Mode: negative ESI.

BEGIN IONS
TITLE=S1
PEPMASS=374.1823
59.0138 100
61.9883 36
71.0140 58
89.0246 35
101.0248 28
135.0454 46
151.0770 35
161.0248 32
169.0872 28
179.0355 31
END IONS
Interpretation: Ranked ion formulas (unconfirmed): C17H28NO8- (88% of fragment height). Under C17H28NO8-: fragment formulas: 179.0355 C9H7O4-, 169.0872 C9H13O3-, 161.0248 C9H5O3-, 151.0770 C9H11O2-, 135.0454 C8H7O2-, 101.0248 C4H5O3-, 89.0246 C3H5O3-, 71.0140 C3H3O2-, 59.0138 C2H3O2-. CE 27.5.

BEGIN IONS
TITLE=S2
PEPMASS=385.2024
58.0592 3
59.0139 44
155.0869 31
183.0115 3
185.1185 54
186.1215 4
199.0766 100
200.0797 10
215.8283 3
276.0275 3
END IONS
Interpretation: Ion formula probably C23H29O5-. CE 27.5.
Peaks: m/z 199.0766 C13H11O2-; m/z 185.1185 C10H17O3-; m/z 155.0869 C12H11-; m/z 59.0139 C2H3O2-

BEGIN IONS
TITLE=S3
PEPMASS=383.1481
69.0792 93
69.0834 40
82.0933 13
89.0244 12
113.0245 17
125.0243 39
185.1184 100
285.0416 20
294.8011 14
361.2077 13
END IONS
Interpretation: Small ions: 125.0243 C6H5O3-, 113.0245 C5H5O3-, 89.0244 C3H5O3-. Possible markers: 113.0245 (hexuronic acid or hexose fragment). CE 27.5.

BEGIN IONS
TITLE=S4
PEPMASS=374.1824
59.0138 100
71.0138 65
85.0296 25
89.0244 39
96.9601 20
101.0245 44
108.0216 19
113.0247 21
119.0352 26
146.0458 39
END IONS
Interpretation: Ion formula probably C17H28NO8-. CE 27.5.
Peaks: m/z 146.0458 C5H8NO4-; m/z 119.0352 C4H7O4-; m/z 113.0247 C5H5O3-; m/z 108.0216 C6H4O2-•; m/z 101.0245 C4H5O3-; m/z 89.0244 C3H5O3-; m/z 85.0296 C4H5O2-; m/z 71.0138 C3H3O2-; m/z 59.0138 C2H3O2-

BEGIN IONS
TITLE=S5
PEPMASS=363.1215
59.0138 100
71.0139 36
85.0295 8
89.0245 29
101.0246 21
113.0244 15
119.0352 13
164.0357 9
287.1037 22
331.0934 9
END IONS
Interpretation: Small ions: 119.0352 C4H7O4-, 113.0244 C5H5O3-, 101.0246 C4H5O3-, 89.0245 C3H5O3-, 85.0295 C4H5O2-, 71.0139 C3H3O2-, 59.0138 C2H3O2-. Possible markers: 113.0244 (hexuronic acid or hexose fragment), 89.0245 (lactate). CE 27.5.

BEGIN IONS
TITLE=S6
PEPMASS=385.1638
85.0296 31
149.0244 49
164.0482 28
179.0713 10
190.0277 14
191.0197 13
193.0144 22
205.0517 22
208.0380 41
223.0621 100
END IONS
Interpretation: Small ions: 85.0296 C4H5O2-. CE 27.5.

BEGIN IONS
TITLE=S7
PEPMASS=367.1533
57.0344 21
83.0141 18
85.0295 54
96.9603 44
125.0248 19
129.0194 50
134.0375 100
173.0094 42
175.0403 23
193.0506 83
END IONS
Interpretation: Ranked ion formulas (unconfirmed): C15H28O8P- (86% of fragment height). Under C15H28O8P-: main product ions: 193.0506 C10H9O4-, 175.0403 C10H7O3-, 129.0194 C5H5O4-, 125.0248 C6H5O3-, 85.0295 C4H5O2-, 83.0141 C4H3O2-, 57.0344 C3H5O-. CE 27.5.

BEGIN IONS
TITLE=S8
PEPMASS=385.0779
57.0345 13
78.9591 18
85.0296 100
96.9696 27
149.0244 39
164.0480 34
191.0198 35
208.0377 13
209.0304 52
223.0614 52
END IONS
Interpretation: [M-H]- of C16H18O11, probably O-Feruloylgalactaric acid, COc1cc(C=CC(=O)OC(C(=O)O)C(O)C(O)C(O)C(=O)O)ccc1O. Likely class: Organooxygen compounds. CE 27.5.
Ranked candidates for C16H18O11 [M-H]-: O-Feruloylgalactaric acid, COc1cc(C=CC(=O)OC(C(=O)O)C(O)C(O)C(O)C(=O)O)ccc1O (0.81); other (0.19)
Peaks: m/z 223.0614 C11H11O5-; m/z 209.0304 C6H9O8- (piece *OC(C(=O)O)C(O)C(O)C(O)C(=O)O); m/z 208.0377 C10H8O5-•; m/z 191.0198 C6H7O7- (piece *C(C(=O)O)C(O)C(O)C(O)C(=O)O); m/z 164.0480 C9H8O3-•; m/z 149.0244 C8H5O3-; m/z 85.0296 C4H5O2-; m/z 57.0345 C3H5O-

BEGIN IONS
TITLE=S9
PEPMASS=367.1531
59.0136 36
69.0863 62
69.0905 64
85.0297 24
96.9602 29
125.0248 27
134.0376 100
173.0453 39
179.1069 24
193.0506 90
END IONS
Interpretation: Small ions: 125.0248 C6H5O3-, 85.0297 C4H5O2-, 59.0136 C2H3O2-. CE 27.5.

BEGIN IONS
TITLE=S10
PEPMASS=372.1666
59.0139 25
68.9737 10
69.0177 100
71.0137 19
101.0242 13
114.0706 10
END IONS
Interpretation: Ion formula probably C17H26NO8-. Some main peaks are unassigned, so the spectrum may be mixed. CE 27.5.

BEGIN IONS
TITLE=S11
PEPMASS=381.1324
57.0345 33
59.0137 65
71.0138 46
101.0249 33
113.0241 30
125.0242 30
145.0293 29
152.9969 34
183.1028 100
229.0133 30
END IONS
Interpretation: Small ions: 125.0242 C6H5O3-, 113.0241 C5H5O3-, 101.0249 C4H5O3-, 71.0138 C3H3O2-, 59.0137 C2H3O2-, 57.0345 C3H5O-. Possible markers: 113.0241 (hexuronic acid or hexose fragment). CE 27.5.

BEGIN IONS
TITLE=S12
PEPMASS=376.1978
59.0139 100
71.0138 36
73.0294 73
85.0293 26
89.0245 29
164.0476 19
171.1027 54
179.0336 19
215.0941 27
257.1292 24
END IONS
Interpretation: Ion formula probably C17H30NO8-. CE 27.5.
Peaks: m/z 171.1027 C9H15O3-; m/z 164.0476 C9H8O3-•; m/z 89.0245 C3H5O3-; m/z 85.0293 C4H5O2-; m/z 73.0294 C3H5O2-; m/z 71.0138 C3H3O2-; m/z 59.0139 C2H3O2-

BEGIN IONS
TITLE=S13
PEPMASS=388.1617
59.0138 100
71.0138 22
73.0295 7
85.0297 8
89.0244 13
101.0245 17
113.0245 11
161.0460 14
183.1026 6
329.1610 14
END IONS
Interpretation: Ion formula probably C17H26NO9-. CE 27.5.
Peaks: m/z 329.1610 C16H25O7- loss of CHNO2; m/z 183.1026 C10H15O3-; m/z 161.0460 C6H9O5-; m/z 113.0245 C5H5O3-; m/z 101.0245 C4H5O3-; m/z 89.0244 C3H5O3-; m/z 85.0297 C4H5O2-; m/z 73.0295 C3H5O2-; m/z 71.0138 C3H3O2-; m/z 59.0138 C2H3O2-

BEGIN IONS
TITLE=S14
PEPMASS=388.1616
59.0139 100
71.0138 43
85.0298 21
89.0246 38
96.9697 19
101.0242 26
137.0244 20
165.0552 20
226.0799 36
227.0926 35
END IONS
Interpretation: Ion formula probably C17H26NO9-. CE 27.5.
Peaks: m/z 227.0926 C11H15O5-; m/z 165.0552 C9H9O3-; m/z 137.0244 C7H5O3-; m/z 101.0242 C4H5O3-; m/z 89.0246 C3H5O3-; m/z 85.0298 C4H5O2-; m/z 71.0138 C3H3O2-; m/z 59.0139 C2H3O2-

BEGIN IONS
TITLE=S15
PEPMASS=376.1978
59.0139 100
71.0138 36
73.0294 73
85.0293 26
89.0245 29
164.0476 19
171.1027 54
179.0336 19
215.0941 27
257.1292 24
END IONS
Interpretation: Ion formula probably C17H30NO8-. CE 27.5.
Peaks: m/z 171.1027 C9H15O3-; m/z 164.0476 C9H8O3-•; m/z 89.0245 C3H5O3-; m/z 85.0293 C4H5O2-; m/z 73.0294 C3H5O2-; m/z 71.0138 C3H3O2-; m/z 59.0139 C2H3O2-

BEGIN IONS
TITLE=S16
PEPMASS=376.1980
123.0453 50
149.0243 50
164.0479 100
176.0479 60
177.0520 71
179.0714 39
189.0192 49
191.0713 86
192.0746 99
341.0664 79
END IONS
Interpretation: Small ions: 149.0243 C8H5O3-, 123.0453 C7H7O2-. CE 27.5.

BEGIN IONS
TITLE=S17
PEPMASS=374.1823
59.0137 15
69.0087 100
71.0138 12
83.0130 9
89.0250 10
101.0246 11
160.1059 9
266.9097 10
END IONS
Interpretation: Ion formula probably C17H28NO8-. Some main peaks are unassigned, so the spectrum may be mixed. CE 27.5.

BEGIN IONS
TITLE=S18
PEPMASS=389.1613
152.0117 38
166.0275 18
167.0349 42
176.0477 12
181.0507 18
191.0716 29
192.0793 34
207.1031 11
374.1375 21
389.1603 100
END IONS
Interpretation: Ion formula probably C21H25O7-. CE 27.5.
Ranked candidates for C21H26O7 [M-H]-: COc1cc(CCC2CC(O)CC(c3cc(O)c(O)c(OC)c3)O2)ccc1O (0.14); other (0.86)
Peaks: m/z 389.1603 C21H25O7- precursor; m/z 374.1375 C20H22O7-•; m/z 207.1031 C12H15O3-; m/z 192.0793 C11H12O3-•; m/z 191.0716 C11H11O3-; m/z 181.0507 C9H9O4-; m/z 176.0477 C10H8O3-•; m/z 167.0349 C8H7O4-; m/z 166.0275 C8H6O4-•; m/z 152.0117 C7H4O4-•

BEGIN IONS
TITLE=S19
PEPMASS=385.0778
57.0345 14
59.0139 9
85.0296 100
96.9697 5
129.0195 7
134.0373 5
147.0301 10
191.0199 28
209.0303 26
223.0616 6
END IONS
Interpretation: [M-H]- of C16H18O11, probably O-Feruloylgalactaric acid, COc1cc(C=CC(=O)OC(C(=O)O)C(O)C(O)C(O)C(=O)O)ccc1O. Likely class: Organooxygen compounds. CE 27.5.
Ranked candidates for C16H18O11 [M-H]-: O-Feruloylgalactaric acid, COc1cc(C=CC(=O)OC(C(=O)O)C(O)C(O)C(O)C(=O)O)ccc1O (0.82); other (0.18)
Peaks: m/z 223.0616 C11H11O5-; m/z 209.0303 C6H9O8- (piece *OC(C(=O)O)C(O)C(O)C(O)C(=O)O); m/z 191.0199 C6H7O7- (piece *C(C(=O)O)C(O)C(O)C(O)C(=O)O); m/z 147.0301 C5H7O5-; m/z 129.0195 C5H5O4-; m/z 85.0296 C4H5O2-; m/z 59.0139 C2H3O2- acetate or sugar cross-ring ion; m/z 57.0345 C3H5O-

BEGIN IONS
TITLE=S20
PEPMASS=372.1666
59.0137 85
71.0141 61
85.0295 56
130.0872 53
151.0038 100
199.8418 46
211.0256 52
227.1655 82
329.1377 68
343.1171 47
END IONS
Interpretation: Ion formula probably C17H26NO8-. CE 27.5.
Peaks: m/z 227.1655 C13H23O3-; m/z 211.0256 C9H7O6-; m/z 130.0872 C6H12NO2-; m/z 85.0295 C4H5O2-; m/z 71.0141 C3H3O2-; m/z 59.0137 C2H3O2-

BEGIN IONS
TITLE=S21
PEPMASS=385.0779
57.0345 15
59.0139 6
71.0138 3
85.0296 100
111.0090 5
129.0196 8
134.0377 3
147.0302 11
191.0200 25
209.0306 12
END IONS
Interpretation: [M-H]- of C16H18O11, probably O-Feruloylgalactaric acid, COc1cc(C=CC(=O)OC(C(=O)O)C(O)C(O)C(O)C(=O)O)ccc1O. Likely class: Organooxygen compounds. CE 27.5.
Ranked candidates for C16H18O11 [M-H]-: O-Feruloylgalactaric acid, COc1cc(C=CC(=O)OC(C(=O)O)C(O)C(O)C(O)C(=O)O)ccc1O (0.82); other (0.18)
Peaks: m/z 209.0306 C6H9O8- (piece *OC(C(=O)O)C(O)C(O)C(O)C(=O)O); m/z 191.0200 C6H7O7- (piece *C(C(=O)O)C(O)C(O)C(O)C(=O)O); m/z 147.0302 C5H7O5-; m/z 129.0196 C5H5O4-; m/z 111.0090 C5H3O3-; m/z 85.0296 C4H5O2-; m/z 59.0139 C2H3O2- acetate or sugar cross-ring ion; m/z 57.0345 C3H5O-

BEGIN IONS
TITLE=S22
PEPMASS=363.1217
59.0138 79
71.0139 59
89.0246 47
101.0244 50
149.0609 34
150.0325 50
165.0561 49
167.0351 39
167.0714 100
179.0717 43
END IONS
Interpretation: Ranked ion formulas (unconfirmed): C15H24O8P- (96% of fragment height); C16H24ClO7- (96% of fragment height). If right, neutral C15H25O8P, [M-H]-. Under C15H24O8P-: main product ions: 179.0717 C10H11O3-, 167.0714 C9H11O3-, 167.0351 C8H7O4-, 165.0561 C9H9O3-, 149.0609 C9H9O2-, 101.0244 C4H5O3-, 89.0246 C3H5O3-, 71.0139 C3H3O2-, 59.0138 C2H3O2-. CE 27.5.

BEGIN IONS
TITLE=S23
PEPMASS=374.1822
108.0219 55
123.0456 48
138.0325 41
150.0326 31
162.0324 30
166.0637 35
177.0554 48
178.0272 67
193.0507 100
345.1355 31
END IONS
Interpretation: Ion formula probably C17H28NO8-. CE 27.5.
Peaks: m/z 193.0507 C10H9O4-; m/z 178.0272 C9H6O4-•; m/z 177.0554 C10H9O3-; m/z 166.0637 C9H10O3-•; m/z 162.0324 C9H6O3-•; m/z 150.0326 C8H6O3-•; m/z 138.0325 C7H6O3-•; m/z 123.0456 C7H7O2-; m/z 108.0219 C6H4O2-•

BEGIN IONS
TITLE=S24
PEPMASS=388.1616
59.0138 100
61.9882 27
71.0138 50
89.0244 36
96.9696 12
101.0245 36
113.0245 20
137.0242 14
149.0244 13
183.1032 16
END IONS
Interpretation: Ion formula probably C17H26NO9-. CE 27.5.
Peaks: m/z 183.1032 C10H15O3-; m/z 149.0244 C8H5O3-; m/z 137.0242 C7H5O3-; m/z 113.0245 C5H5O3-; m/z 101.0245 C4H5O3-; m/z 89.0244 C3H5O3-; m/z 71.0138 C3H3O2-; m/z 59.0138 C2H3O2-

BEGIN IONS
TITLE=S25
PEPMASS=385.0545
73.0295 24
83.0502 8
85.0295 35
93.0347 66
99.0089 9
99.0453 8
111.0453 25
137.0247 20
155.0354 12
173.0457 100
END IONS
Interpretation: Small ions: 173.0457 C7H9O5-, 155.0354 C7H7O4-, 111.0453 C6H7O2-, 99.0453 C5H7O2-, 99.0089 C4H3O3-, 93.0347 C6H5O-, 85.0295 C4H5O2-, 83.0502 C5H7O-, 73.0295 C3H5O2-. Possible markers: 93.0347 (phenolate). CE 27.5.

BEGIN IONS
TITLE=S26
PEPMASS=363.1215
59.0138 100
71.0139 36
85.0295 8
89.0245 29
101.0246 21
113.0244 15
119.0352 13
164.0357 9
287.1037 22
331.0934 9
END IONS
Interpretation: Small ions: 119.0352 C4H7O4-, 113.0244 C5H5O3-, 101.0246 C4H5O3-, 89.0245 C3H5O3-, 85.0295 C4H5O2-, 71.0139 C3H3O2-, 59.0138 C2H3O2-. Possible markers: 113.0244 (hexuronic acid or hexose fragment), 89.0245 (lactate). CE 27.5.

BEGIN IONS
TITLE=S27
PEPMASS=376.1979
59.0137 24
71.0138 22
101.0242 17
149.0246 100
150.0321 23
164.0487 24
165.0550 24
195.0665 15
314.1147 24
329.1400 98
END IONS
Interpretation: Ion formula probably C17H30NO8-. CE 27.5.
Peaks: m/z 195.0665 C10H11O4-; m/z 164.0487 C9H8O3-•; m/z 150.0321 C8H6O3-•; m/z 149.0246 C8H5O3-; m/z 101.0242 C4H5O3-; m/z 71.0138 C3H3O2-; m/z 59.0137 C2H3O2-

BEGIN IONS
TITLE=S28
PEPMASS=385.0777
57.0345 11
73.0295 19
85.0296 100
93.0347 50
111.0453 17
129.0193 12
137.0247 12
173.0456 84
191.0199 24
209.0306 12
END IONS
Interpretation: Tentatively O-Feruloylgalactaric acid, COc1cc(C=CC(=O)OC(C(=O)O)C(O)C(O)C(O)C(=O)O)ccc1O (C16H18O11, [M-H]-). CE 27.5.
Ranked candidates for C16H18O11 [M-H]-: O-Feruloylgalactaric acid, COc1cc(C=CC(=O)OC(C(=O)O)C(O)C(O)C(O)C(=O)O)ccc1O (0.50); COc1cc(C=CC(=O)OC(C(O)C(=O)O)C(O)C(O)C(=O)O)ccc1O (in silico) (0.04); other (0.46)
Peaks: m/z 209.0306 C6H9O8-; m/z 191.0199 C6H7O7-; m/z 173.0456 C7H9O5-; m/z 137.0247 C7H5O3-; m/z 129.0193 C5H5O4-; m/z 111.0453 C6H7O2-; m/z 93.0347 C6H5O-; m/z 85.0296 C4H5O2-; m/z 73.0295 C3H5O2-; m/z 57.0345 C3H5O-

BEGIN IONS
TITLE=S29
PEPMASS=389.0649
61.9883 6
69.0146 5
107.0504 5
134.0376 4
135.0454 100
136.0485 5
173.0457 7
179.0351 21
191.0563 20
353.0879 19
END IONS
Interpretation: [M+Cl]- of C16H18O9; probably Chlorogenic Acid, O=C(C=Cc1ccc(O)c(O)c1)OC1CC(O)(C(=O)O)CC(O)C1O or a near isomer. Likely class: Organooxygen compounds. CE 27.5.
Ranked candidates for C16H18O9 [M+Cl]-: Chlorogenic Acid, O=C(C=Cc1ccc(O)c(O)c1)OC1CC(O)(C(=O)O)CC(O)C1O (0.33); Cryptochlorogenic acid, O=C(C=Cc1ccc(O)c(O)c1)OC1C(O)CC(O)(C(=O)O)CC1O (0.10); 1-Caffeoylquinic acid, O=C(C=Cc1ccc(O)c(O)c1)OC1(C(=O)O)CC(O)C(O)C(O)C1 (0.08); other (0.49)
Peaks: m/z 353.0879 C16H17O9- loss of HCl; m/z 191.0563 C7H11O6-; m/z 179.0351 C9H7O4-; m/z 173.0457 C7H9O5-; m/z 135.0454 C8H7O2-; m/z 107.0504 C7H7O-

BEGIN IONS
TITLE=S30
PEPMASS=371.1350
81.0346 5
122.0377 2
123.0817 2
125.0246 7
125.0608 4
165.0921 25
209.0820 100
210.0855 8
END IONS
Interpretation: Tentatively 1-[(3-methylbutanoyl)phloroglucinyl]-glucopyranoside, CC(C)CC(=O)c1c(O)cc(O)cc1OC1OC(CO)C(O)C(O)C1O or a related isomer (C17H24O9, [M-H]-). Likely class: Organooxygen compounds. CE 27.5.
Ranked candidates for C17H24O9 [M-H]-: 1-[(pentanoyl)-phloroglucinyl]-glucopyranoside, CCCCC(=O)c1c(O)cc(O)cc1OC1OC(CO)C(O)C(O)C1O (0.06); 1-[(3-methylbutanoyl)phloroglucinyl]-glucopyranoside, CC(C)CC(=O)c1c(O)cc(O)cc1OC1OC(CO)C(O)C(O)C1O (0.04); other (0.90)
Peaks: m/z 209.0820 C11H13O4-; m/z 165.0921 C10H13O2-; m/z 125.0608 C7H9O2-; m/z 125.0246 C6H5O3-; m/z 81.0346 C5H5O-

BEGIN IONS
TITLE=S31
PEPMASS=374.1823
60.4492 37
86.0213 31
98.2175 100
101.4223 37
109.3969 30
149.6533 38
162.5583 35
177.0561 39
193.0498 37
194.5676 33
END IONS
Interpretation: Ion formula probably C17H28NO8-. Some main peaks are unassigned, so the spectrum may be mixed. CE 27.5.

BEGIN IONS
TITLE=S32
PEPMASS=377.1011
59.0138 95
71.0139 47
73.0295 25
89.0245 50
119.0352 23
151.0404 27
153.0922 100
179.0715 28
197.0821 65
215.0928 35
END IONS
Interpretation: Ranked ion formulas (unconfirmed): C15H22O9P- (98% of fragment height). If right, neutral C15H23O9P, [M-H]-. Under C15H22O9P-: assigned ions: 215.0928 C10H15O5-, 197.0821 C10H13O4-, 179.0715 C10H11O3-, 153.0922 C9H13O2-, 151.0404 C8H7O3-, 119.0352 C4H7O4-, 89.0245 C3H5O3-, 73.0295 C3H5O2-, 71.0139 C3H3O2-, 59.0138 C2H3O2-. CE 27.5.

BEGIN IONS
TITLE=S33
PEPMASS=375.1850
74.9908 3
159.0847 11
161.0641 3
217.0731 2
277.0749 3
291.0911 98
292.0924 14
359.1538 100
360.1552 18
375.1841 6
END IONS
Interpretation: Ranked ion formulas (unconfirmed): C18H31O6S- (71% of fragment height). CE 27.5.

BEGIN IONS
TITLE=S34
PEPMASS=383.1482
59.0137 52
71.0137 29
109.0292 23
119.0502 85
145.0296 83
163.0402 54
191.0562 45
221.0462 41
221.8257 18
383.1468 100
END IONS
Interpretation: Small ions: 109.0292 C6H5O2-, 71.0137 C3H3O2-, 59.0137 C2H3O2-. CE 27.5.

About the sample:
Organism listed for the study: Schisandra chinensis
Acquired on: Q Exactive
Study: Reference metabolome of Schisandra chinensis, several tissues, redundant spectra removed
